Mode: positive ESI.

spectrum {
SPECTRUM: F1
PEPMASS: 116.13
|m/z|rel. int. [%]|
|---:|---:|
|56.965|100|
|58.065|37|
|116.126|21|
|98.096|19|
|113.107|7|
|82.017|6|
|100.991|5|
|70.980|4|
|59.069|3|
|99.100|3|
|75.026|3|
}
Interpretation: By mass alone: 58.065 C3H8N+. Observed at 0.9 min.

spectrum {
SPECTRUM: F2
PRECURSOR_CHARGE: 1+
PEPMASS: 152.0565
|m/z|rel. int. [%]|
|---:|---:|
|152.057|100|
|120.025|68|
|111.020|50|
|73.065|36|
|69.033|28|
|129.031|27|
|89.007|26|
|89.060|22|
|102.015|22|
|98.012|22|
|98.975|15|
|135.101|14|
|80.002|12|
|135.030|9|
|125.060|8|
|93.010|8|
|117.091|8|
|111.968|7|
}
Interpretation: By mass alone: 89.060 C4H9O2+. Possible markers: 89.060 (polyethylene glycol unit). Observed at 1.2 min.

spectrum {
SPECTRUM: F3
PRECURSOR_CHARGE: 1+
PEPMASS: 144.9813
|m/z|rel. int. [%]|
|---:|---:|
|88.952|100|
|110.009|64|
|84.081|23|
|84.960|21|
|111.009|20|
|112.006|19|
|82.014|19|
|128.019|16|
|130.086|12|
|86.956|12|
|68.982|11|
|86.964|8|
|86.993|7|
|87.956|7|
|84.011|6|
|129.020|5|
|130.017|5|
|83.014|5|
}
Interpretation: Not annotated. Observed at 1.0 min.

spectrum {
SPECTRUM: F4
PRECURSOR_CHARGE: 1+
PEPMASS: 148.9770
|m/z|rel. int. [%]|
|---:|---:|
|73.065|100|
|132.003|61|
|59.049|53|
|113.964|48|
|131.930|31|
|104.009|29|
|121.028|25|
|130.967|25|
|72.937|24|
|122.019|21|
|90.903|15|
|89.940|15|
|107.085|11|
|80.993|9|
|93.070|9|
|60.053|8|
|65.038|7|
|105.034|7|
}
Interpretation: No confident match or formula. Observed at 0.1 min.

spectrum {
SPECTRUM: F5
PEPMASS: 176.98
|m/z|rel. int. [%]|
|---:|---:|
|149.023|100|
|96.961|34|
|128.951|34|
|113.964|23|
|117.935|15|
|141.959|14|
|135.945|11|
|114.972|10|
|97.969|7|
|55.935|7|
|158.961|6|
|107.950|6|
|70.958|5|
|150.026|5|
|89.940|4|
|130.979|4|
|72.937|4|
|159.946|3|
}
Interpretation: Likely inorganic or metal-containing ion. (p = 0.80). Observed at 0.8 min.

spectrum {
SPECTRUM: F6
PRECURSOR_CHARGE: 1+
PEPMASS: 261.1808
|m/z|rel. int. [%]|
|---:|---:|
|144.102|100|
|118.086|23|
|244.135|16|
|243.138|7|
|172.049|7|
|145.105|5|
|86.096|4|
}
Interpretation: By mass alone: 118.086 C5H12NO2+. Observed at 1.3 min.

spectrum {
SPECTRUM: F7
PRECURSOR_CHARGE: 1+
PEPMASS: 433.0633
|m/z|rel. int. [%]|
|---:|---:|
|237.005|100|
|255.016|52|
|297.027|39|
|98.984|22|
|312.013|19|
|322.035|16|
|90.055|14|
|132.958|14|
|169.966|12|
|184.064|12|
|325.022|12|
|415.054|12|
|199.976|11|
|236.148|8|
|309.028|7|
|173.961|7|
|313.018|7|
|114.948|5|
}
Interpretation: By mass alone: 90.055 C3H8NO2+. Observed at 1.3 min.

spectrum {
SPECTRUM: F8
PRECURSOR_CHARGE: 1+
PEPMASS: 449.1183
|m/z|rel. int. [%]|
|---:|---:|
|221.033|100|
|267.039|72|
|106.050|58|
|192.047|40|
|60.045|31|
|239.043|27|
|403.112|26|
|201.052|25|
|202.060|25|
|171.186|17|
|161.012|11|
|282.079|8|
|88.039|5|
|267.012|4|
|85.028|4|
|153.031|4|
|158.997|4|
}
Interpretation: By mass alone: 171.186 C10H23N2+, 60.045 C2H6NO+. Observed at 1.3 min.

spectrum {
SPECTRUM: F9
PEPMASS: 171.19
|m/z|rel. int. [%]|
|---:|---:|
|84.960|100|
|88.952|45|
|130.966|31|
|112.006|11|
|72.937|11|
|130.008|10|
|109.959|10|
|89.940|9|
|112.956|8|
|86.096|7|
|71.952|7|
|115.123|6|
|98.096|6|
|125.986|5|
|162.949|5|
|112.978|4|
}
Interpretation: Unknown. Observed at 1.2 min.

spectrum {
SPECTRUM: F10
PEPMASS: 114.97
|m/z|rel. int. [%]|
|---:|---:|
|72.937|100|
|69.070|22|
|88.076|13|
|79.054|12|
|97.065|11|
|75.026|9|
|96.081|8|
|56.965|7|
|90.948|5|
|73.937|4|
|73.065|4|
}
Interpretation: Reads as iron adduct ion (FeH3N4+). (p = 0.96). Observed at 0.2 min.

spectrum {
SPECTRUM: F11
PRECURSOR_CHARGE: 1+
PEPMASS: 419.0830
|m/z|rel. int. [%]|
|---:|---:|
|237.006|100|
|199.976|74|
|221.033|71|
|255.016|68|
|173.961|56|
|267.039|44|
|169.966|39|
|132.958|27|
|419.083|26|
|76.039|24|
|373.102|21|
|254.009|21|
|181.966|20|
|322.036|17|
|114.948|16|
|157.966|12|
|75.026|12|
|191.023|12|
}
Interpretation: Reads as iron adduct ion (FeC12H27O12+). (p = 0.80). Observed at 1.2 min.

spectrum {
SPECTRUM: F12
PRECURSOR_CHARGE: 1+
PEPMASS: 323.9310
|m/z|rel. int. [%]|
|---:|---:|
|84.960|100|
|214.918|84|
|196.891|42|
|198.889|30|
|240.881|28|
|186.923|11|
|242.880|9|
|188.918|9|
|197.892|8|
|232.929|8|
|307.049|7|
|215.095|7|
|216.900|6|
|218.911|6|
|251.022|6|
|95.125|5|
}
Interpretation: Likely inorganic or metal-containing ion. (p = 0.80). Observed at 0.9 min.

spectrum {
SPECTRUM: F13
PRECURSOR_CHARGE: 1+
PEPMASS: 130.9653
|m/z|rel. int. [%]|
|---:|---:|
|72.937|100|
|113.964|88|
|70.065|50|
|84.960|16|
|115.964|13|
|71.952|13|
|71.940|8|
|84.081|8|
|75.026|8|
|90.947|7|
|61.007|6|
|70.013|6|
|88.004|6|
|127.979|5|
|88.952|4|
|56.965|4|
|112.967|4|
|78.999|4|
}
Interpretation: Not annotated. Observed at 1.1 min.

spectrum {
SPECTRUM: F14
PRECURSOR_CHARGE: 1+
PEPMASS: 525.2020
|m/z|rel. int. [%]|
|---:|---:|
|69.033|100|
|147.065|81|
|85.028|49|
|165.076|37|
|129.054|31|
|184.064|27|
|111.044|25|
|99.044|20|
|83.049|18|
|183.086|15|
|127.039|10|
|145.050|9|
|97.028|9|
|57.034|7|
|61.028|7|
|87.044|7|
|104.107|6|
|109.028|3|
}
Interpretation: By mass alone: 104.107 C5H14NO+, 87.044 C4H7O2+, 61.028 C2H5O2+, 57.034 C3H5O+. Observed at 1.3 min.

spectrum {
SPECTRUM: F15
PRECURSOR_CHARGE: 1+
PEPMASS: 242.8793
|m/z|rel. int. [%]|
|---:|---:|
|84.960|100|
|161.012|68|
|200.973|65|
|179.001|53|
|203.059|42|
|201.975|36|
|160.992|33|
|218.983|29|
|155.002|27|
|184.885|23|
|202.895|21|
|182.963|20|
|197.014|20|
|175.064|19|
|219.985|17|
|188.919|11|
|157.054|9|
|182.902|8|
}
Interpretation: Likely inorganic or metal-containing ion. (p = 0.80). Observed at 0.9 min.

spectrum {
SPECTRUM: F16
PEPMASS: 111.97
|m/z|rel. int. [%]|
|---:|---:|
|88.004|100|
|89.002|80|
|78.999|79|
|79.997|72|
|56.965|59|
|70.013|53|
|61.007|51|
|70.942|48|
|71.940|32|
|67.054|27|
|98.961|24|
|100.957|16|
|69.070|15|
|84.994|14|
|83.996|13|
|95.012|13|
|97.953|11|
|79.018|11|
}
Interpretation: Not annotated. Observed at 0.5 min.

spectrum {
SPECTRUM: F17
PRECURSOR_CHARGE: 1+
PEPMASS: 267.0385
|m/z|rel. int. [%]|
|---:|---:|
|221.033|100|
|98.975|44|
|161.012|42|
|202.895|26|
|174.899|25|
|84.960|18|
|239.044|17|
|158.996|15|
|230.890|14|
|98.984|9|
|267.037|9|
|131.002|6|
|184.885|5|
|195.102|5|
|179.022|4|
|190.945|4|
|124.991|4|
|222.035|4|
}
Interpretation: Reads as calcium adduct ion (CaC7H15O8+). (p = 0.75). Observed at 1.2 min.

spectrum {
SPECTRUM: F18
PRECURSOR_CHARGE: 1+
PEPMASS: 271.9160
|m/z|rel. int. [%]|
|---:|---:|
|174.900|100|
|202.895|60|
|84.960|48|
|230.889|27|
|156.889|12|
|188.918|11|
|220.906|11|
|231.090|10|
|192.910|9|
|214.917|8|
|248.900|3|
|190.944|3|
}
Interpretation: Likely inorganic or metal-containing ion. (p = 0.80). Observed at 1.0 min.

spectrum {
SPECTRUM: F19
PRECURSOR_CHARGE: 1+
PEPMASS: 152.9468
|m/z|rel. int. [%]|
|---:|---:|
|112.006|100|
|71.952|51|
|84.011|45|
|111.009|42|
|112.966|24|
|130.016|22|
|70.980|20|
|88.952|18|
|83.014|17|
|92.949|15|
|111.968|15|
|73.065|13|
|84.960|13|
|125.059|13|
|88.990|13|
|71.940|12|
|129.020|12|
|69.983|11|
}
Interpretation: No confident match or formula. Observed at 1.0 min.

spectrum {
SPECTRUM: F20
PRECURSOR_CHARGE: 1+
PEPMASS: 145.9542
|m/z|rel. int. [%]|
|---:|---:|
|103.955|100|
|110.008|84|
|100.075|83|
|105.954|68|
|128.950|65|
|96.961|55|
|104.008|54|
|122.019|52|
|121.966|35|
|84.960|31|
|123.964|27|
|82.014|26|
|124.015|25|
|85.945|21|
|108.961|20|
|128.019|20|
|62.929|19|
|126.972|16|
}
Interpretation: Likely inorganic or metal-containing ion. This scan alone may not settle the call. (p = 0.78). Observed at 0.8 min.

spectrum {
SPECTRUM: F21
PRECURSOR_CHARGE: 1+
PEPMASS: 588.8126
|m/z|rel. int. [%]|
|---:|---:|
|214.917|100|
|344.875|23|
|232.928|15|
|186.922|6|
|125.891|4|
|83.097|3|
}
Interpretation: Likely inorganic or metal-containing ion. (p = 0.80). Observed at 1.0 min.

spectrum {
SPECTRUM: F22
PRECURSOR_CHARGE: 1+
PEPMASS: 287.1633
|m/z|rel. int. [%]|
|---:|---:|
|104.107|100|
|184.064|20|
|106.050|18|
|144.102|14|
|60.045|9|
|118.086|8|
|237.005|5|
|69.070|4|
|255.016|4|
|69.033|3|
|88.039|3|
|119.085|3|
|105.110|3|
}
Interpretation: By mass alone: 118.086 C5H12NO2+, 104.107 C5H14NO+, 60.045 C2H6NO+. Possible markers: 104.107 (choline). Observed at 1.3 min.

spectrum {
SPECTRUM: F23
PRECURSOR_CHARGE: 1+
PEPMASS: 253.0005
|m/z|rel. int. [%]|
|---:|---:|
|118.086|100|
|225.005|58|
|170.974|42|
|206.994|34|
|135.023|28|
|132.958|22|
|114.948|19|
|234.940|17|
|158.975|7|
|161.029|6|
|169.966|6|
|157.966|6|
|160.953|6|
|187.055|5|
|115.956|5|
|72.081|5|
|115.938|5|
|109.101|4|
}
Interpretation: No annotation. Observed at 1.3 min.

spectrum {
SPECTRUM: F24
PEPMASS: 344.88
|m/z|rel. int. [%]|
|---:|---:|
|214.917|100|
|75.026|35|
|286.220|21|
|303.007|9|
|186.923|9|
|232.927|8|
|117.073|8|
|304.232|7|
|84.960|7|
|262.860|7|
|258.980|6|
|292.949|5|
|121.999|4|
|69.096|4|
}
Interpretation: Likely inorganic or metal-containing ion. This scan alone may not settle the call. (p = 0.67). Observed at 0.9 min.

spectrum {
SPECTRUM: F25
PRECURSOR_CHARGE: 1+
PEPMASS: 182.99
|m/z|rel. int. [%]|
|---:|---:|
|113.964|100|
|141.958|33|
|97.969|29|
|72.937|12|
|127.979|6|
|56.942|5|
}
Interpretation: Likely inorganic or metal-containing ion. (p = 0.80). Observed at 1.1 min.

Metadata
Listed for the study as a whole: Bacteria, Fungi
MS platform: Q Exactive Plus
Preparation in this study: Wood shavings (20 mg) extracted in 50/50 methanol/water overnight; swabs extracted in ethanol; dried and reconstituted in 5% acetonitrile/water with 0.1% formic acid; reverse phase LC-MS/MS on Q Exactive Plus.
Sample metadata: extract: ethanol swab extract; material: surface swab extract (ethanol) of wetted wood coupon; method: reverse phase LC-MS/MS, Q Exactive Plus
Study: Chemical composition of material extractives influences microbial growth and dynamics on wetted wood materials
